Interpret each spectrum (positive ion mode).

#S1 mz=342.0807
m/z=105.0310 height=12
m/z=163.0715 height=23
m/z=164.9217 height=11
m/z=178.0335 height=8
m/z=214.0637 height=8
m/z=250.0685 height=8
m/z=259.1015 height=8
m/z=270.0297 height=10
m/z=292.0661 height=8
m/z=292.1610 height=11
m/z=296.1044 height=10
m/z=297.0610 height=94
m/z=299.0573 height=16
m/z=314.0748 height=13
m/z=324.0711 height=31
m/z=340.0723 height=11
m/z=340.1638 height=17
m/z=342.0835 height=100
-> Formula candidates: C9H21NNaO9S+, score 0.20. Neutral losses: H2O to 324.0711. Retention 2.8 min.

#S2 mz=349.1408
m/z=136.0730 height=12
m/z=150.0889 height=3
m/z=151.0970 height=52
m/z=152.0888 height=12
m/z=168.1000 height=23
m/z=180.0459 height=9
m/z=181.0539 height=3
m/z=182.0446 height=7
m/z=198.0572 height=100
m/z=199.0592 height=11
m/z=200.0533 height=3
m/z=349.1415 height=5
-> Ion formula probably C20H22NaO4+. This ion alone may not settle the call. Much of the strong signal is not assigned to this ion. Retention 2.8 min.

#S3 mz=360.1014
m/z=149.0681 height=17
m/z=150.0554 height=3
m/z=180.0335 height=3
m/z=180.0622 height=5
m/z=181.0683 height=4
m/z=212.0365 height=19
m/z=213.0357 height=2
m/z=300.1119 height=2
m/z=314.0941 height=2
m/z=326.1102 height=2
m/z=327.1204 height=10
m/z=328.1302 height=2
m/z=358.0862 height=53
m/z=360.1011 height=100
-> [M+H]+ of C17H17N3O4S; best candidate, uncertain: Omeprazole sulfide 5-carboxylic acid, COc1ccc2nc(SCc3ncc(C(=O)O)c(OC)c3C)[nH]c2c1. Retention 2.5 min.

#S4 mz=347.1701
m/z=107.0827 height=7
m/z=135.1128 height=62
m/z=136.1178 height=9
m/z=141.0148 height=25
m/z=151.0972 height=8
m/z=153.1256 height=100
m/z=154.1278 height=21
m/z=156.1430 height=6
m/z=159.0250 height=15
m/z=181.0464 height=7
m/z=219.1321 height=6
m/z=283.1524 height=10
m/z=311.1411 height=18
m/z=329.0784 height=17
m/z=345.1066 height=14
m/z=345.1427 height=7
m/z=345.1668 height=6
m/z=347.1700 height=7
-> Ion formula probably C16H27O8+. This scan alone may not settle the call. Much of the strong signal is not assigned to this ion. Retention 2.8 min.

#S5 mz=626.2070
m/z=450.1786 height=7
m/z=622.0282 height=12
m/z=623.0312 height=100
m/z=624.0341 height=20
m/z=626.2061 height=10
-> Ion formula C28H36NO15+; adduct and structure open. This scan alone may not settle the call. Much of the strong signal is not assigned to this ion. Retention 2.7 min.

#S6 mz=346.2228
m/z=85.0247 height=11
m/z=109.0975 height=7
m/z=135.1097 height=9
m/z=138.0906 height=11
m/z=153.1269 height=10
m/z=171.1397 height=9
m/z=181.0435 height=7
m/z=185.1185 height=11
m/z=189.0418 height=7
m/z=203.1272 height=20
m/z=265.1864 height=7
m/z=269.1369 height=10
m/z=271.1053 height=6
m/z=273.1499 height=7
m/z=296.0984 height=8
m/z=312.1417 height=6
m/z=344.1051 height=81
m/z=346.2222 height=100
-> Ion formula C17H32NO6+; adduct and structure open. This scan alone may not settle the call. Retention 2.7 min.

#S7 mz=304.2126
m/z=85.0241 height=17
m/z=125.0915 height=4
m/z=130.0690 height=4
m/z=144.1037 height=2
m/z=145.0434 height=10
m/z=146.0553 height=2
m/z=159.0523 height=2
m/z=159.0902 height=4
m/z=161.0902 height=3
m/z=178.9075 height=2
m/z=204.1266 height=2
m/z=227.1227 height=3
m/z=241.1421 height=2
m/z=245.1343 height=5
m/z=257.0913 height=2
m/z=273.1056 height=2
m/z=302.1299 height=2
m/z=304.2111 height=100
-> Ion formula probably C15H30NO5+. Retention 2.6 min.

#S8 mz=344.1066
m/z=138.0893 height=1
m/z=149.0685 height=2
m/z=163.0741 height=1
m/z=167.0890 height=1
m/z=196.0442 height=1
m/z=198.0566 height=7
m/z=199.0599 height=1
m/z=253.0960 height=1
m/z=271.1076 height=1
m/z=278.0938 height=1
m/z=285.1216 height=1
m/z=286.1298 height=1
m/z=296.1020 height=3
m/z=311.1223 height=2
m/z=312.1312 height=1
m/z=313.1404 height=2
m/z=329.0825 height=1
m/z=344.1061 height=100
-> Ion formula probably C17H18N3O3S+. Retention 2.6 min.
Peaks: 138.0893 = C8H12NO+; 163.0741 = C10H11O2+ (loss of C7H7N3OS); 198.0566 = C9H12NO2S+ (loss of C8H6N2O); 253.0960 = C15H13N2O2+ (loss of C2H5NOS); 271.1076 = C15H15N2O3+ (loss of C2H3NS); 285.1216 = C16H17N2O3+ (loss of CHNS); 296.1020 = C16H14N3O3+ (loss of CH4S); 312.1312 = C17H18N3O3+ (loss of S); 344.1061 = precursor

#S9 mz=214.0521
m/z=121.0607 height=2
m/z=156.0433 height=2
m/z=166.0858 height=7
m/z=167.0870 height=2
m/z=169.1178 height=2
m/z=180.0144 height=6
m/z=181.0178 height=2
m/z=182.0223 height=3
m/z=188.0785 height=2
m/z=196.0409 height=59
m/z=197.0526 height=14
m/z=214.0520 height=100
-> Ion formula probably C9H12NO3S+. This scan alone may not settle the call. Retention 2.6 min.
Peaks: 166.0858 = C9H12NO2+ (loss of OS); 196.0409 = C9H10NO2S+ (loss of H2O); 214.0520 = precursor

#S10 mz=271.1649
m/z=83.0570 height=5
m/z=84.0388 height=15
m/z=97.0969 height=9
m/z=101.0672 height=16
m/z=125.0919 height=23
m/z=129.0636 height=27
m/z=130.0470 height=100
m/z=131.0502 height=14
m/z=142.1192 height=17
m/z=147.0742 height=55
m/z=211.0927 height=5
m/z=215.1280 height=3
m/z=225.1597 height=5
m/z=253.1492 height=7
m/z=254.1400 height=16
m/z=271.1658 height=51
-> Ion formula C13H23N2O4+; adduct and structure open. This scan alone may not settle the call. Retention 2.8 min.

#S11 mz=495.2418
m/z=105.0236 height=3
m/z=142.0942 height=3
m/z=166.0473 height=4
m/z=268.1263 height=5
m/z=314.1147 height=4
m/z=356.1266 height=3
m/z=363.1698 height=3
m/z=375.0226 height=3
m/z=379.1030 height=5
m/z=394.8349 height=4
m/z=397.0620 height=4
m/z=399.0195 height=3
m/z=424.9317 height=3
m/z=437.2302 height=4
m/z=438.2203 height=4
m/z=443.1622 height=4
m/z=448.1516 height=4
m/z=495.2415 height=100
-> Ion formula probably C22H39O12+. This scan alone may not settle the call. Retention 2.5 min.

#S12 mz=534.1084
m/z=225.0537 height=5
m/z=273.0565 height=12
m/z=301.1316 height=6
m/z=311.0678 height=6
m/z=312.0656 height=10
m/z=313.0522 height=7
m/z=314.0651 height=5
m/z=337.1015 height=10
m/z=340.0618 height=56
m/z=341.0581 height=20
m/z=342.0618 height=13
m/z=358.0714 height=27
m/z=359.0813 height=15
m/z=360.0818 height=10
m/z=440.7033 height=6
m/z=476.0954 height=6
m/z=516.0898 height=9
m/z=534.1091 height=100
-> Formula candidates: C24H24NO11S+, score 0.11. Neutral losses: C6H8O6 to 358.0714. Retention 2.7 min.

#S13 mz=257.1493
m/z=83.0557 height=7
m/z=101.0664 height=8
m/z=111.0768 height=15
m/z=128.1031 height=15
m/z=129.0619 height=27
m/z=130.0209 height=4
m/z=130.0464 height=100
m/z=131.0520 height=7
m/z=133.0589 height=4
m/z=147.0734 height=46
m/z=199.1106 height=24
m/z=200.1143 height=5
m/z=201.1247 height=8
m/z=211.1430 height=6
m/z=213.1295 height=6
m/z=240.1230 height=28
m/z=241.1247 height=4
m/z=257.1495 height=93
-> Likely formula C12H20N2O4 ([M+H]+, ion C12H21N2O4+). Much of the strong signal is not assigned to this ion. Retention 2.5 min.

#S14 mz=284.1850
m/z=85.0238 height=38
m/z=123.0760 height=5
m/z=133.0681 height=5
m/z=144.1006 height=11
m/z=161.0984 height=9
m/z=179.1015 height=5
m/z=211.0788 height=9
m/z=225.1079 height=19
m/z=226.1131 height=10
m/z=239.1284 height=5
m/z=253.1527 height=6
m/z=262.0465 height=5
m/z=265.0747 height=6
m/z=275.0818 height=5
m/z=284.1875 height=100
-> Ion formula C15H26NO4+; adduct and structure open. Retention 2.7 min.

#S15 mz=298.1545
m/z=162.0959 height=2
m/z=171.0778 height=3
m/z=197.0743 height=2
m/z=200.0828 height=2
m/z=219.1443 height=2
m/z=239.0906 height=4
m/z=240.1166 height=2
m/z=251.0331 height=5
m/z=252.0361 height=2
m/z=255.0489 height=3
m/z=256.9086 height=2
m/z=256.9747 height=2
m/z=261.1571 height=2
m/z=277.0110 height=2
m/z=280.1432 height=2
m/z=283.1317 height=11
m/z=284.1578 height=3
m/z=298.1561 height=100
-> Ion formula probably C17H20N3O2+. Retention 2.7 min.

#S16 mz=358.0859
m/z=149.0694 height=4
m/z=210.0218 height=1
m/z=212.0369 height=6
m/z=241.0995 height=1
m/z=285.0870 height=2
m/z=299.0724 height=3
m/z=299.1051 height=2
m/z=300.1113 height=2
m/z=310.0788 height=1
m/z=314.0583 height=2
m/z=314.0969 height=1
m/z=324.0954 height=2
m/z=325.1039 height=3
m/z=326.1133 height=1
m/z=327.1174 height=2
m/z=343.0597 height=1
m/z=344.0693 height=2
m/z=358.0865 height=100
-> Ion formula probably C17H16N3O4S+. This scan alone may not settle the call. Retention 2.6 min.
Possible structures for C17H17N3O5S [M+H-H2O]+ (probability): COc1ccc2nc(S(=O)Cc3ncc(C(=O)O)c(OC)c3C)[nH]c2c1: 0.30; other: 0.70
Peaks: 149.0694 = C8H9N2O+; 210.0218 = C9H8NO3S+ (loss of C8H8N2O); 212.0369 = C9H10NO3S+ (loss of C8H6N2O); 285.0870 = C15H13N2O4+ (loss of C2H3NS); 310.0788 = C16H12N3O4+ (loss of CH4S); 314.0583 = C15H12N3O3S+ (loss of C2H4O); 314.0969 = C16H16N3O2S+ (loss of CO2); 324.0954 = C17H14N3O4+ (loss of H2S); 326.1133 = C17H16N3O4+ (loss of S); 344.0693 = C16H14N3O4S+ (loss of CH2); 358.0865 = precursor

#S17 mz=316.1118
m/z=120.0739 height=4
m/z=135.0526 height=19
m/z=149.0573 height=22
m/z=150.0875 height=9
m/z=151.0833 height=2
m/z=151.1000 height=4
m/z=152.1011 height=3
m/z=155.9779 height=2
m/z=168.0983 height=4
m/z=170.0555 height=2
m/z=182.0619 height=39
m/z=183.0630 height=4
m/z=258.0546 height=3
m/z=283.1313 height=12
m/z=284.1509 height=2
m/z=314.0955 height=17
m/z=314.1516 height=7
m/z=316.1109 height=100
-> [M+H]+ of C16H17N3O2S; best candidate, uncertain: 5-O-Desmethyl Omeprazole Sulfide, COc1c(C)cnc(CSc2nc3ccc(O)cc3[nH]2)c1C. Retention 2.6 min.
Possible structures for C16H17N3O2S [M+H]+ (probability): 5-O-Desmethyl Omeprazole Sulfide, COc1c(C)cnc(CSc2nc3ccc(O)cc3[nH]2)c1C: 0.67; other: 0.33
Peaks: 182.0619 = C9H12NOS+ (loss of C7H6N2O); 258.0546 = C14H12NO2S+ (loss of C2H6N2); 316.1109 = precursor

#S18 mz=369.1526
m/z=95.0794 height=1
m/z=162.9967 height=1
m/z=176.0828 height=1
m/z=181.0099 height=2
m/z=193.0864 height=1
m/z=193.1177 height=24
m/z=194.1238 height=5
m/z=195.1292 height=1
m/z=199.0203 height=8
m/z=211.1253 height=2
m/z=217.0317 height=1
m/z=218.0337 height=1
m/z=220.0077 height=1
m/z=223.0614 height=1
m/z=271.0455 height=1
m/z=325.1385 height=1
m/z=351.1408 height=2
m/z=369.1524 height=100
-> Likely formula C16H26O8 ([M+Na]+, ion C16H26NaO8+). Retention 2.8 min.
Peaks: 181.0099 = C6H6NaO5+ (loss of C10H20O3); 193.0864 = C11H13O3+ (loss of C5H13NaO5); 193.1177 = C10H18NaO2+ (loss of C6H8O6); 199.0203 = C6H8NaO6+ (loss of C10H18O2); 351.1408 = C16H24NaO7+ (loss of H2O); 369.1524 = precursor

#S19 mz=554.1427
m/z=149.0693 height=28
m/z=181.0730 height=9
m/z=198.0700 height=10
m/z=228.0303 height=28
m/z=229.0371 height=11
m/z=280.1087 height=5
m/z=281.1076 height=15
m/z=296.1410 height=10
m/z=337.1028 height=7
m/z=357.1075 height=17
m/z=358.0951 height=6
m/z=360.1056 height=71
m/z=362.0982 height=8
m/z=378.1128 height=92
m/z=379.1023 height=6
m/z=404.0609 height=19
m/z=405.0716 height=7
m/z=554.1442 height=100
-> Ion formula probably C23H28N3O11S+. Retention 2.6 min.
Peaks: 149.0693 = C8H9N2O+; 358.0951 = C15H20NO7S+ (loss of C8H8N2O4); 554.1442 = precursor

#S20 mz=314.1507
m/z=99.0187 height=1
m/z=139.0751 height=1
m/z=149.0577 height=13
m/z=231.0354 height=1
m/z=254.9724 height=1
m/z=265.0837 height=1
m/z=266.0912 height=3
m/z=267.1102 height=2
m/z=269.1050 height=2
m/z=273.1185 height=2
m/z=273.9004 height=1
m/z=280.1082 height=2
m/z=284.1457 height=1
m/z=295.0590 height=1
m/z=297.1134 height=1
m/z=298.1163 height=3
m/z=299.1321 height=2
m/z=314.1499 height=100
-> Formula candidates: C15H25NO4P+, score 0.64; C17H20N3O3+, score 0.36. If right, neutral C15H24NO4P, [M+H]+. Under C15H25NO4P+: assigned ions: 298.1163 C14H21NO4P+, 280.1082 C14H19NO3P+, 266.0912 C13H17NO3P+, 99.0187 CH8O3P+. Retention 2.5 min.

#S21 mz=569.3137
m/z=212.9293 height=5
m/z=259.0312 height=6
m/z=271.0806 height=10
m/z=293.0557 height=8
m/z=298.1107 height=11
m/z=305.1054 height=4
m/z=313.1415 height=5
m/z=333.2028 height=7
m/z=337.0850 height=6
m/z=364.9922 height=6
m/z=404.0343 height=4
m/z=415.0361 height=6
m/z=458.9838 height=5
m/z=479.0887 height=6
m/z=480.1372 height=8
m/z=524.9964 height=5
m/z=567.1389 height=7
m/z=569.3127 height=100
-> Ion formula probably C24H50NaO13+. This ion alone may not settle the call. Retention 2.6 min.

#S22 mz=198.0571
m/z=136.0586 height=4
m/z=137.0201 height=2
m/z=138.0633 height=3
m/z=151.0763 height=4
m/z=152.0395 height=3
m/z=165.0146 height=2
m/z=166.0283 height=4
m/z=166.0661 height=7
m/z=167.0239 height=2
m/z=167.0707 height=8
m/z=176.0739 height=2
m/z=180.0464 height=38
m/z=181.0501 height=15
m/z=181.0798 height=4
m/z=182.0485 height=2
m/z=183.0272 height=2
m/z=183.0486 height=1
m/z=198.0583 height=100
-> Ion formula probably C9H12NO2S+. Retention 2.7 min.
Peaks: 151.0763 = C9H11O2+ (loss of HNS); 180.0464 = C9H10NOS+ (loss of H2O); 198.0583 = precursor

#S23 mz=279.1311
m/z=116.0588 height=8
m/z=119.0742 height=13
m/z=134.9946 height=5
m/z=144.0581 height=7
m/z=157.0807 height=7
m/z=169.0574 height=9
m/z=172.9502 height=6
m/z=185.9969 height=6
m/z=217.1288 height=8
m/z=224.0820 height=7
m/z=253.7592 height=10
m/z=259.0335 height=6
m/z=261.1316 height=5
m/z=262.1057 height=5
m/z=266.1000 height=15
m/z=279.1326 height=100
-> Ion formula C12H20N2NaO4+; adduct and structure open. This ion alone may not settle the call. Retention 2.6 min.

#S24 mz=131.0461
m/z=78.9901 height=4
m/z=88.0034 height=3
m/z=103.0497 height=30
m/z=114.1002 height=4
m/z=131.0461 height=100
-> Likely formula C4H6N2O3 ([M+H]+, ion C4H7N2O3+). This scan alone may not settle the call. Retention 2.7 min.
Peaks: 88.0034 = C2H2NO3+ (loss of C2H5N); 103.0497 = C3H7N2O2+ (loss of CO); 131.0461 = precursor

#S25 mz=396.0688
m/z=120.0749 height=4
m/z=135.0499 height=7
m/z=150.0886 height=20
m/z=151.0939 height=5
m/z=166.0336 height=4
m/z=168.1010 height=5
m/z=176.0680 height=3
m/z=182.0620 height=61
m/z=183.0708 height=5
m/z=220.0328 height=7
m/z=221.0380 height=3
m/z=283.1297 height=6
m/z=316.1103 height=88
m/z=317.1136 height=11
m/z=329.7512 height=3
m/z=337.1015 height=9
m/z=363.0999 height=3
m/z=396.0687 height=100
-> Likely formula C16H17N3O5S2 ([M+H]+, ion C16H18N3O5S2+). Retention 2.5 min.
Possible structures for C16H17N3O5S2 [M+H]+ (probability): COc1c(C)cnc(CSc2nc3ccc(OS(=O)(=O)O)cc3[nH]2)c1C (in silico): 0.18; other: 0.82
Peaks: 120.0749 = C3H10N3O2+; 166.0336 = C5H12NOS2+; 168.1010 = C9H14NO2+; 182.0620 = C9H12NOS+; 316.1103 = C16H18N3O2S+ (loss of SO3); 396.0687 = precursor

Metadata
Source: Homo sapiens
Mass spectrometer: maXis
This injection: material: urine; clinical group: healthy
Project: DrugMetabolism
